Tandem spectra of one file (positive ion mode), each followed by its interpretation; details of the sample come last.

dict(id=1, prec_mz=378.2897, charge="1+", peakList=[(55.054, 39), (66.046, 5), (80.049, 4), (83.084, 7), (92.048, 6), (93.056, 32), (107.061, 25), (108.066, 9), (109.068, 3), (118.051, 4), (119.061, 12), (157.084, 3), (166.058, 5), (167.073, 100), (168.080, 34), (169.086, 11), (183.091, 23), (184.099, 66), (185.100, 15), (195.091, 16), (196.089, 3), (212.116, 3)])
Ranked ion formulas (unconfirmed): C25H36N3+ 0.43. Small ions: 83.084 C6H11+, 55.054 C4H7+. Elutes at 2.5 min.

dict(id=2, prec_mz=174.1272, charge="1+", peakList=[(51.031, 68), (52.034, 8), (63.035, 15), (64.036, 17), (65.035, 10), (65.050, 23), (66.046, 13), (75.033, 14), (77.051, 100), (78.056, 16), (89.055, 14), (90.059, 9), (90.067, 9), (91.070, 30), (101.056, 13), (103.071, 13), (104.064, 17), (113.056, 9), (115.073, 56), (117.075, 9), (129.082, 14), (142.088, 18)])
Ion formula C12H16N+; adduct and structure open. A better scan would help confirm this. Some main peaks are unassigned, so the spectrum may be mixed. Elutes at 2.6 min.

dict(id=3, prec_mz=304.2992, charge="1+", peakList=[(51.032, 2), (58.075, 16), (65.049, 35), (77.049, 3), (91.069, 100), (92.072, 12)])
Ion formula C21H38N+; adduct and structure open. Some main peaks are unassigned, so the spectrum may be mixed. Elutes at 2.6 min.

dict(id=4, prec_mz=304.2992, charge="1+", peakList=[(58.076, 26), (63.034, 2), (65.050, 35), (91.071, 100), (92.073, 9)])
Ion formula C21H38N+; adduct and structure open. Some main peaks are unassigned, so the spectrum may be mixed. Elutes at 2.6 min.

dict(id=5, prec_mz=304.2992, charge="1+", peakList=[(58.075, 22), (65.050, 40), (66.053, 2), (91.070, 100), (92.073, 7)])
Ion formula C21H38N+; adduct and structure open. Some main peaks are unassigned, so the spectrum may be mixed. Elutes at 2.6 min.

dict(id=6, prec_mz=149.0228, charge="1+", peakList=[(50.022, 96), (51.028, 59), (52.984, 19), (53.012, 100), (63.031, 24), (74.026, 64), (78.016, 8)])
Tentative composition C8H5O3+. Some main peaks are unassigned, so the spectrum may be mixed. Elutes at 2.6 min.

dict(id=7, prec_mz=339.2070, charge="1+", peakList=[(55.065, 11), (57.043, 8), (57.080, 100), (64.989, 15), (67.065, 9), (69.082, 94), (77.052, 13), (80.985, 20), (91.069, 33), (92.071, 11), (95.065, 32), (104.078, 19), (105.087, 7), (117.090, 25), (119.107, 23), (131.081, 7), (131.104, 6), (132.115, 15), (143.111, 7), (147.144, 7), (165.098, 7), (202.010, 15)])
Tentative composition C21H27N2O2+. A better scan would help confirm this. Some main peaks are unassigned, so the spectrum may be mixed. Elutes at 2.6 min.

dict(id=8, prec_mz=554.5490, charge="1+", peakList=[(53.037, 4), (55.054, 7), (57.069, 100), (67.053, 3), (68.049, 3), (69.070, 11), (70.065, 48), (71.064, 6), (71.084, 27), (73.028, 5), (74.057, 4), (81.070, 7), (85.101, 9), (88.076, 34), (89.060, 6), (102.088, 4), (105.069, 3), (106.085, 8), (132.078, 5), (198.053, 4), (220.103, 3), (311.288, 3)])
Tentative composition C35H72NO3+. Elutes at 2.6 min.
Annotated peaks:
- m/z 85.101 C6H13+
- m/z 81.070 C6H9+
- m/z 73.028 C3H5O2+
- m/z 71.084 C5H11+
- m/z 69.070 C5H9+
- m/z 57.069 C4H9+
- m/z 55.054 C4H7+

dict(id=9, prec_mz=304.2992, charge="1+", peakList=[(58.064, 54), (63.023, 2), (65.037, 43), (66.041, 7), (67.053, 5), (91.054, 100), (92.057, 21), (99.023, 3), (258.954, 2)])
[M]+ of C21H38N; probably Benzododecinium, CCCCCCCCCCCC[N+](C)(C)Cc1ccccc1 or a near isomer. Class: Benzene and substituted derivatives. Elutes at 2.6 min.
Annotated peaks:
- m/z 91.054 C7H7+
- m/z 67.053 C5H7+
- m/z 65.037 C5H5+
- m/z 58.064 C3H8N+
Structure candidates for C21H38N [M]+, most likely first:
- 0.90 Benzododecinium, CCCCCCCCCCCC[N+](C)(C)Cc1ccccc1
- 0.10 not listed

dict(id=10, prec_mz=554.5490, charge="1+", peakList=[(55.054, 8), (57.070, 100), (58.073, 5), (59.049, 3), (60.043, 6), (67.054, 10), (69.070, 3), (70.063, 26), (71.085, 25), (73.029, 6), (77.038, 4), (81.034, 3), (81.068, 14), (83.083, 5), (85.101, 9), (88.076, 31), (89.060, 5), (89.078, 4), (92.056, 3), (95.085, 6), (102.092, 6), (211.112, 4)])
Tentative composition C35H72NO3+. Elutes at 2.6 min.
Annotated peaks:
- m/z 95.085 C7H11+
- m/z 85.101 C6H13+
- m/z 81.068 C6H9+
- m/z 73.029 C3H5O2+
- m/z 71.085 C5H11+
- m/z 67.054 C5H7+
- m/z 57.070 C4H9+
- m/z 55.054 C4H7+

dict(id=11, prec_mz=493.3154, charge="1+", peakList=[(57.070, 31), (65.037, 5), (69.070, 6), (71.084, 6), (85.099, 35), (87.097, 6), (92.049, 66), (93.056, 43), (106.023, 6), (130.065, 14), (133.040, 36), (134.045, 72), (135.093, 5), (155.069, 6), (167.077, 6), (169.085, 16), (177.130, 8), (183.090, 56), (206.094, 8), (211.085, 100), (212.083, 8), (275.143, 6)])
Small ions: 130.065 C9H8N+, 92.049 C6H6N+, 71.084 C5H11+, 69.070 C5H9+, 57.070 C4H9+. Elutes at 2.7 min.

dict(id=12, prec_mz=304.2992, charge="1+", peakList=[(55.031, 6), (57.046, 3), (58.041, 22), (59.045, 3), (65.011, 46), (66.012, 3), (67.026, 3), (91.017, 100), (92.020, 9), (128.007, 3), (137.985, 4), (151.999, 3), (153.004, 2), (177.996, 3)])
Ion formula C21H38N+; adduct and structure open. A better scan would help confirm this. Some main peaks are unassigned, so the spectrum may be mixed. Elutes at 2.7 min.

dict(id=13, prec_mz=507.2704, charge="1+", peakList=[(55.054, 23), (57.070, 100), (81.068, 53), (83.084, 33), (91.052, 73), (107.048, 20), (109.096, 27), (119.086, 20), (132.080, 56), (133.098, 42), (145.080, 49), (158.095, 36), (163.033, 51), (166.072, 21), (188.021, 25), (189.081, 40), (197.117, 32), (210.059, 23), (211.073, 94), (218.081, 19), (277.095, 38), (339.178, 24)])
Small ions: 119.086 C9H11+, 83.084 C6H11+, 57.070 C4H9+, 55.054 C4H7+. Elutes at 2.7 min.

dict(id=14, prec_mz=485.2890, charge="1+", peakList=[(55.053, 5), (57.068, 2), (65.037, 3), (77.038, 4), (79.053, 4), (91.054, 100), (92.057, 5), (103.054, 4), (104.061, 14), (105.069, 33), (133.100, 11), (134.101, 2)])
[M+H]+ of C29H40O6, probably CCCc1ccc(C2OC(C(O)CO)C3OC(c4ccc(CCC)cc4)OC(CCC)C3O2)cc1. Elutes at 2.7 min.
Annotated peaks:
- m/z 133.100 C10H13+
- m/z 105.069 C8H9+
- m/z 91.054 C7H7+ benzyl/tropylium
- m/z 79.053 C6H7+
- m/z 55.053 C4H7+
Structure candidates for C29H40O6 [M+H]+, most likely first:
- 0.76 CCCc1ccc(C2OC(C(O)CO)C3OC(c4ccc(CCC)cc4)OC(CCC)C3O2)cc1
- 0.24 not listed

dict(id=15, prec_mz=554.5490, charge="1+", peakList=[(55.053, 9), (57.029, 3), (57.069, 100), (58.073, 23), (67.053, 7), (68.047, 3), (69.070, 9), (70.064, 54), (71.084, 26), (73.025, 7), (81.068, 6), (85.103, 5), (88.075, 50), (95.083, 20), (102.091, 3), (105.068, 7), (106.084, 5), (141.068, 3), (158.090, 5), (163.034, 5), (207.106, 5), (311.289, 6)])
Tentative composition C35H72NO3+. Elutes at 2.7 min.
Annotated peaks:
- m/z 105.068 C8H9+
- m/z 71.084 C5H11+
- m/z 69.070 C5H9+
- m/z 67.053 C5H7+
- m/z 57.069 C4H9+
- m/z 55.053 C4H7+

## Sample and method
Species: Antarctic bacteria
MS platform: Agilent QTOF
Project: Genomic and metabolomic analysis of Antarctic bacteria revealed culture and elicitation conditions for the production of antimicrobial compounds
